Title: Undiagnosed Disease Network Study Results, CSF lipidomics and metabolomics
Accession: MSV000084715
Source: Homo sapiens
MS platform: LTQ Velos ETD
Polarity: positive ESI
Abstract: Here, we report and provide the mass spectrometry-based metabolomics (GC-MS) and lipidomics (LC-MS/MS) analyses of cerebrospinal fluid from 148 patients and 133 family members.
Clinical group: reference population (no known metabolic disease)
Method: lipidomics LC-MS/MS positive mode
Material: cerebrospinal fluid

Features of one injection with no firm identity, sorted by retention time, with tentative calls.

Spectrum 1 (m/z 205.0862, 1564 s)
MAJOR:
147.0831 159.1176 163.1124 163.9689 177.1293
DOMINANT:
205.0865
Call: Ion formula probably C12H13O3+. A better scan would help confirm this.

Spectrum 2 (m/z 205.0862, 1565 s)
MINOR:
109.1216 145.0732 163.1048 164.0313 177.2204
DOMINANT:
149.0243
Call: Ion formula probably C12H13O3+. A better scan would help confirm this.
Fragment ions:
149.0243 = C8H5O3+ (C4H8 lost)
Structure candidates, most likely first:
1-(3,5-diacetylphenyl)ethanone, CC(=O)c1cc(C(C)=O)cc(C(C)=O)c1 as [M+H]+ 0.21
7,8-dihydroxy-3,5,7-trimethyl-8H-isochromen-6-one, CC1=CC2=C(C)C(=O)C(C)(O)C(O)C2=CO1 as [M+H-H2O]+ 0.03
something else 0.76

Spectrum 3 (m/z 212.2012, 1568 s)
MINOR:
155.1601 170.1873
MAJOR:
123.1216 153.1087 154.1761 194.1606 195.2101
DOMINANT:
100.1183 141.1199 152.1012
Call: Ion formula probably C13H26NO+. A better scan would help confirm this. Some main peaks are unassigned, so the spectrum may be mixed.

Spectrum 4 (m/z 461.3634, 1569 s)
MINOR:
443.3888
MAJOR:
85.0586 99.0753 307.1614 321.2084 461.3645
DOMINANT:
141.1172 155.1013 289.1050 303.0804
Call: Ion formula probably C29H49O4+. A better scan would help confirm this. Some main peaks are unassigned, so the spectrum may be mixed.

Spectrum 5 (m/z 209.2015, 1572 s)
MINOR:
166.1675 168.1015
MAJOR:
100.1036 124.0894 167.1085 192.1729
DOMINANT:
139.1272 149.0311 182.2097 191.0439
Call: Ion formula C13H25N2+; adduct and structure open. A better scan would help confirm this.

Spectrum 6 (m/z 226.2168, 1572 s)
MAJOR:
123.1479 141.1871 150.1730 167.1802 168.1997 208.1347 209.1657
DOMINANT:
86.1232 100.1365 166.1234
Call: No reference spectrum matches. No confident formula. Low-mass fragments fit 167.1802 C12H23+.

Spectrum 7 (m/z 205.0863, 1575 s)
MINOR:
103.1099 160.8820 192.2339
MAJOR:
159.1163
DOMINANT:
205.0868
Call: Ion formula probably C12H13O3+. A better scan would help confirm this.

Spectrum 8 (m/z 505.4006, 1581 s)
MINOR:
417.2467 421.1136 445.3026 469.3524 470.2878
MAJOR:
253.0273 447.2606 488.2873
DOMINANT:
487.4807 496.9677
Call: Ion formula probably C30H53N2O4+. A better scan would help confirm this.

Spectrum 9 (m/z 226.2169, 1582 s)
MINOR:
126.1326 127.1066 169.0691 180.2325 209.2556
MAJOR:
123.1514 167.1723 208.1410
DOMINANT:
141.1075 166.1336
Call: Ion formula probably C14H28NO+. A better scan would help confirm this.

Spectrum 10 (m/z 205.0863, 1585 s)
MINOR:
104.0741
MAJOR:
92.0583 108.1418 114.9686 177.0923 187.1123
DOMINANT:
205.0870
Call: Ion formula probably C12H13O3+.

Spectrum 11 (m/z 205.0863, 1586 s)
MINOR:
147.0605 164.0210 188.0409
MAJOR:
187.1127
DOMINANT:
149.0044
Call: Ion formula probably C12H13O3+. A better scan would help confirm this. Some main peaks are unassigned, so the spectrum may be mixed.

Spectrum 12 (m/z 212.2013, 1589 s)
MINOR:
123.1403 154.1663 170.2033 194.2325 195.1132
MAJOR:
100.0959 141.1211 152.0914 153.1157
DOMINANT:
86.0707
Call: Ion formula probably C13H26NO+. Some main peaks are unassigned, so the spectrum may be mixed.

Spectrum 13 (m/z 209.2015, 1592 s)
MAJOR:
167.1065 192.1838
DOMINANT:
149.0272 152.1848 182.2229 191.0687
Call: Ion formula C13H25N2+; adduct and structure open. A better scan would help confirm this.

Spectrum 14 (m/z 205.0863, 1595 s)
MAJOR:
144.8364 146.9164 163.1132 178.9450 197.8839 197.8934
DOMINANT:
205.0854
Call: Ion formula probably C12H13O3+. A better scan would help confirm this.

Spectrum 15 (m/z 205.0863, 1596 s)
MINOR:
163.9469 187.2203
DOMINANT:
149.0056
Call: Ion formula probably C12H13O3+. A better scan would help confirm this. Some main peaks are unassigned, so the spectrum may be mixed.
